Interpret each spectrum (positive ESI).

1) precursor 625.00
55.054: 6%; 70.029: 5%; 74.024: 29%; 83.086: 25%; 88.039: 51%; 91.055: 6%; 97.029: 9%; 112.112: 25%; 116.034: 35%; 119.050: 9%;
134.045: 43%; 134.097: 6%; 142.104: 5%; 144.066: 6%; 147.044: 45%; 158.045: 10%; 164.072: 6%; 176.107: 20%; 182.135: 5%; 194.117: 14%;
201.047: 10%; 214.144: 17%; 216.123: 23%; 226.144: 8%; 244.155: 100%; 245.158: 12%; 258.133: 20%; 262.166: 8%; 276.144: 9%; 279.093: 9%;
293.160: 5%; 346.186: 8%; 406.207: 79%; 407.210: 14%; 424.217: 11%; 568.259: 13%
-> Likely inorganic or metal-containing ion. This scan alone may not settle the call. (p = 0.78). Retention time: 133 s.

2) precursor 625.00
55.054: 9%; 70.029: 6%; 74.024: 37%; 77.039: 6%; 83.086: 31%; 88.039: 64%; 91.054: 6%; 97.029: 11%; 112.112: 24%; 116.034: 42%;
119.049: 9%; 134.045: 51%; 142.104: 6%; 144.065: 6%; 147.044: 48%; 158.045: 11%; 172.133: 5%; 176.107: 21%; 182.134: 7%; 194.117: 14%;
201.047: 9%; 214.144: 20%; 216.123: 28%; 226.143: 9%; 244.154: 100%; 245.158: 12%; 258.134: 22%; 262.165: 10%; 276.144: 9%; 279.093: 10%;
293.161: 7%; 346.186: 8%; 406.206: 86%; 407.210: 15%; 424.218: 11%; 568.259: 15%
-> Likely inorganic or metal-containing ion. This scan alone may not settle the call. (p = 0.78). Retention time: 134 s.

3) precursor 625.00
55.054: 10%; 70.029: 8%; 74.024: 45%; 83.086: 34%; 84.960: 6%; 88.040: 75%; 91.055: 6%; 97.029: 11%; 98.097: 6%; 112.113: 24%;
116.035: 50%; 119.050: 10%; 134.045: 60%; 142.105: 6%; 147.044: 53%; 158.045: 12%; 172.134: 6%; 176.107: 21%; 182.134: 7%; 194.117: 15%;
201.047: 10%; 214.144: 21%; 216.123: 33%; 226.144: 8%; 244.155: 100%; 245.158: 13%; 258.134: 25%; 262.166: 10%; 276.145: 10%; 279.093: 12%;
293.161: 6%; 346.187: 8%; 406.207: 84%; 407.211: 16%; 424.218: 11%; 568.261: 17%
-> Likely inorganic or metal-containing ion. This scan alone may not settle the call. (p = 0.78). Retention time: 134 s.

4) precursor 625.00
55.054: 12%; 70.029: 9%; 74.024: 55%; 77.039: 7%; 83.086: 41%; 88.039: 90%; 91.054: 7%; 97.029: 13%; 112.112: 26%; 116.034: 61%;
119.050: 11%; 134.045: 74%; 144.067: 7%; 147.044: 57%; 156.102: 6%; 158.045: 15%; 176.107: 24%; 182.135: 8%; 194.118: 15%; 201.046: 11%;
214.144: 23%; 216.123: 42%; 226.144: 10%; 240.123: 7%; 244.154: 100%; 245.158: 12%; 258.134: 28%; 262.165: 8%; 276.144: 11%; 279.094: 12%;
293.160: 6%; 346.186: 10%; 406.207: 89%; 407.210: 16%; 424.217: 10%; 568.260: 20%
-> Likely inorganic or metal-containing ion. This scan alone may not settle the call. (p = 0.78). Retention time: 134 s.

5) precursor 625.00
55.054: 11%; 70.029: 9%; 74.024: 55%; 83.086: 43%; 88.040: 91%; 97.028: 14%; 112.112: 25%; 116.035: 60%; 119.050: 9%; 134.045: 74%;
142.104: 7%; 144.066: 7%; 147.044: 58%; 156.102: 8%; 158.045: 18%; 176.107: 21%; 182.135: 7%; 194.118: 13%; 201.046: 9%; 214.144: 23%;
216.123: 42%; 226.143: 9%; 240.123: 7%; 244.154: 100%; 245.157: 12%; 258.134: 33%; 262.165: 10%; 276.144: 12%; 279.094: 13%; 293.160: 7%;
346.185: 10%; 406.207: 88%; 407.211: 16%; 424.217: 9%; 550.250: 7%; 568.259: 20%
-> Likely inorganic or metal-containing ion. This scan alone may not settle the call. (p = 0.78). Retention time: 134 s.

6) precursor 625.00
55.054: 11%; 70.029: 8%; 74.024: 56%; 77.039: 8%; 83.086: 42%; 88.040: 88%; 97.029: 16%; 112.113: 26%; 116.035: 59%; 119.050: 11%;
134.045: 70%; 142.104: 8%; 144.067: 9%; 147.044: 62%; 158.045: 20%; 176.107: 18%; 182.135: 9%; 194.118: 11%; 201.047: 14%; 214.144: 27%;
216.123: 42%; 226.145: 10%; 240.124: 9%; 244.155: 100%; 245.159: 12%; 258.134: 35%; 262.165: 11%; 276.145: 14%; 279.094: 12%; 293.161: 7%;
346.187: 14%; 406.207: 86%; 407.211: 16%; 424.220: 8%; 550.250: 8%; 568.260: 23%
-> Likely inorganic or metal-containing ion. This scan alone may not settle the call. (p = 0.78). Retention time: 135 s.

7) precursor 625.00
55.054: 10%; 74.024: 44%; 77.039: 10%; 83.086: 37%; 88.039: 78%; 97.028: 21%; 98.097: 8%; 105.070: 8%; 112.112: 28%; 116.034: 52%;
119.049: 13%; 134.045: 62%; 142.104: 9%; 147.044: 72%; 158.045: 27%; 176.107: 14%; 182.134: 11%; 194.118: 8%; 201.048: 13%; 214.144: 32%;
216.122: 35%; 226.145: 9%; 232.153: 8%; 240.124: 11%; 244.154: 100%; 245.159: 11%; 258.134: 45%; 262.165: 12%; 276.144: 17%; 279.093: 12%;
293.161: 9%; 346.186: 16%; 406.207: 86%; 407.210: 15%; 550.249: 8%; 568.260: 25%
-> Likely inorganic or metal-containing ion. This scan alone may not settle the call. (p = 0.78). Retention time: 135 s.

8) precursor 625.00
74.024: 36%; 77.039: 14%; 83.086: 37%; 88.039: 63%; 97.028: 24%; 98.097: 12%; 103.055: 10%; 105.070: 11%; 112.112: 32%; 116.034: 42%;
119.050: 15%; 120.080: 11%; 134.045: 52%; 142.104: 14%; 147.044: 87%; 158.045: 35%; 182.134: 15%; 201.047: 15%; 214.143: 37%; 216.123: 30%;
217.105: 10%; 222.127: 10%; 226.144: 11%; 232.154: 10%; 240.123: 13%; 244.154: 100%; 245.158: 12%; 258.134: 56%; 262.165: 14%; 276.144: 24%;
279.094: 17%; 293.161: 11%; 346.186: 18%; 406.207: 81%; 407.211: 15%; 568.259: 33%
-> Likely inorganic or metal-containing ion. This scan alone may not settle the call. (p = 0.78). Retention time: 135 s.

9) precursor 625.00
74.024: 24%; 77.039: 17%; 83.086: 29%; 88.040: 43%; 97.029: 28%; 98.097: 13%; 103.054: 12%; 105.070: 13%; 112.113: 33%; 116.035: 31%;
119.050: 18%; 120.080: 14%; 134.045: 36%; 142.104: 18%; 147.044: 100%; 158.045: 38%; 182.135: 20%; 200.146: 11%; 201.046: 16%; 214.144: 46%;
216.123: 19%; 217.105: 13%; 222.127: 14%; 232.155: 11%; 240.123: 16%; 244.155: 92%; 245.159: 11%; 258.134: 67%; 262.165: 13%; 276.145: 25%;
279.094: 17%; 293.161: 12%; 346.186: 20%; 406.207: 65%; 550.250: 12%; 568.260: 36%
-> Likely inorganic or metal-containing ion. This scan alone may not settle the call. (p = 0.78). Retention time: 135 s.

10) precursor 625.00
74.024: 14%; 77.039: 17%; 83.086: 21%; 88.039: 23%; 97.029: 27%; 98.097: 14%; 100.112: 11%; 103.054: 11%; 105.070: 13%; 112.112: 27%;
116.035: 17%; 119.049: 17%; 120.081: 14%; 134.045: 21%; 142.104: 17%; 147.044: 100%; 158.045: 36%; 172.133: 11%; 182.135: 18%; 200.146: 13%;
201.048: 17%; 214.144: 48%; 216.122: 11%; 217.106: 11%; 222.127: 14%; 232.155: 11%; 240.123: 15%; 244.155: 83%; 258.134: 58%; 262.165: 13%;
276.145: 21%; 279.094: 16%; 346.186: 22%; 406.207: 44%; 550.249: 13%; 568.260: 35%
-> Likely inorganic or metal-containing ion. This scan alone may not settle the call. (p = 0.78). Retention time: 136 s.

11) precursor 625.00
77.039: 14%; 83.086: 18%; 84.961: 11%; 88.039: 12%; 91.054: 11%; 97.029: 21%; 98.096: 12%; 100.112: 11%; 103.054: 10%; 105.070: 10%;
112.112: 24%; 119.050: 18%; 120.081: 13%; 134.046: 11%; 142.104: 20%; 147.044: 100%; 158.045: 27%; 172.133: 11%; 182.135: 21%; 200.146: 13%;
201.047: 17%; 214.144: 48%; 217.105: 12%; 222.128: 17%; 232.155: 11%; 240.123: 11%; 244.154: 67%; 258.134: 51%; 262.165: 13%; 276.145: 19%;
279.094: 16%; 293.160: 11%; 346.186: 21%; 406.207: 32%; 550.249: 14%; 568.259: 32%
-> Likely inorganic or metal-containing ion. This scan alone may not settle the call. (p = 0.78). Retention time: 136 s.

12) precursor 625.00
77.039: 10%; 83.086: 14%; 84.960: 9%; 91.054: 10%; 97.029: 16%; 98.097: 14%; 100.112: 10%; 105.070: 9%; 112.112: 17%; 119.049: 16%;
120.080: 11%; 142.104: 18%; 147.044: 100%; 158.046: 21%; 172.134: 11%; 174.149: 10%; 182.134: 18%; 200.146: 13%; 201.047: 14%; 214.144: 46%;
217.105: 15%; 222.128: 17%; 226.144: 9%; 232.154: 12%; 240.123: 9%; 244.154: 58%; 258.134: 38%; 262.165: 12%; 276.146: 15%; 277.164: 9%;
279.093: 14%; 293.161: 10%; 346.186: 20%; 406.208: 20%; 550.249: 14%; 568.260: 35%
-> Likely inorganic or metal-containing ion. This scan alone may not settle the call. (p = 0.78). Retention time: 136 s.

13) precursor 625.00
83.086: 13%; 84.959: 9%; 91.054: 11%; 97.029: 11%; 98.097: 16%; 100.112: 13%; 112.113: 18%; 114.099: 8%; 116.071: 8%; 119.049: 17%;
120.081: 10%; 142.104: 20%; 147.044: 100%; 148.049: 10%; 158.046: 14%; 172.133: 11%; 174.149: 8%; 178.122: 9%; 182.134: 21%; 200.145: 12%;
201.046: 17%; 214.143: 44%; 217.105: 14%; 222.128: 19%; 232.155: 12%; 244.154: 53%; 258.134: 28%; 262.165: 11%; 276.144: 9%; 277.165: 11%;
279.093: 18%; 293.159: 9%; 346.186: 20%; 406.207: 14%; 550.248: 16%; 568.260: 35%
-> Likely inorganic or metal-containing ion. This scan alone may not settle the call. (p = 0.78). Retention time: 136 s.

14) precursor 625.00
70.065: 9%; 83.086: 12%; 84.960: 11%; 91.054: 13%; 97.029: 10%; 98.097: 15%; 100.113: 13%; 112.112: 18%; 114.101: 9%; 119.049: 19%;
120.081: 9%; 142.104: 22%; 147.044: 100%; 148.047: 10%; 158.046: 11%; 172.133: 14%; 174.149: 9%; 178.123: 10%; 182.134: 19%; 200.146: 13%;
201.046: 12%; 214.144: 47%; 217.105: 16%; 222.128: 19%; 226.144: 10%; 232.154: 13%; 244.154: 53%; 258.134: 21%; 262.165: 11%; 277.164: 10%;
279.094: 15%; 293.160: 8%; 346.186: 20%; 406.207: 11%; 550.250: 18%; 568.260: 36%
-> Likely inorganic or metal-containing ion. This scan alone may not settle the call. (p = 0.78). Retention time: 137 s.

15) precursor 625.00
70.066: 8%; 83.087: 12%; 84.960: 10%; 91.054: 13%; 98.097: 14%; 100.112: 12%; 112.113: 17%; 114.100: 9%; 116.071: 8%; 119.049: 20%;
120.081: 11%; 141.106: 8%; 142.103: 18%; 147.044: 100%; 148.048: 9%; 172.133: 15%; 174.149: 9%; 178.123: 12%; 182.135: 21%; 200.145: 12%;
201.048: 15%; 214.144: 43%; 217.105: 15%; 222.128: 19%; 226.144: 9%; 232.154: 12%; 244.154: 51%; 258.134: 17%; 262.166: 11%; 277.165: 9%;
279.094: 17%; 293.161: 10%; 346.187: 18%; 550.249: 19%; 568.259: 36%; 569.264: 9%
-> Likely inorganic or metal-containing ion. This scan alone may not settle the call. (p = 0.78). Retention time: 137 s.

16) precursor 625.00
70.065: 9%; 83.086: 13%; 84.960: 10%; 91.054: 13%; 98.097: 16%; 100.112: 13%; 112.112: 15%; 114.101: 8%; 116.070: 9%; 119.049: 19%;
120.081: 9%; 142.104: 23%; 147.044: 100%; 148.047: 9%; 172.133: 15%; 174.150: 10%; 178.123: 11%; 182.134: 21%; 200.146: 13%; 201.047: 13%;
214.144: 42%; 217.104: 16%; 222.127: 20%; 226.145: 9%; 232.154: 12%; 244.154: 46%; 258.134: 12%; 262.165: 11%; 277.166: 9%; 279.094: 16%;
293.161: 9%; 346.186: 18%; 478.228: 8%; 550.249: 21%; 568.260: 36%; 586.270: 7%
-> Likely inorganic or metal-containing ion. This scan alone may not settle the call. (p = 0.78). Retention time: 137 s.

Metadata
Source given for the study: cover crops
Study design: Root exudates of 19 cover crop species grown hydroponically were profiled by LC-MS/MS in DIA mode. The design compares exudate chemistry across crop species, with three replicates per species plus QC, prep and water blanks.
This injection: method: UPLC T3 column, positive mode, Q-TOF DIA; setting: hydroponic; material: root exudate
Project: CoverCrop RootExudates LCMS/MS DIA
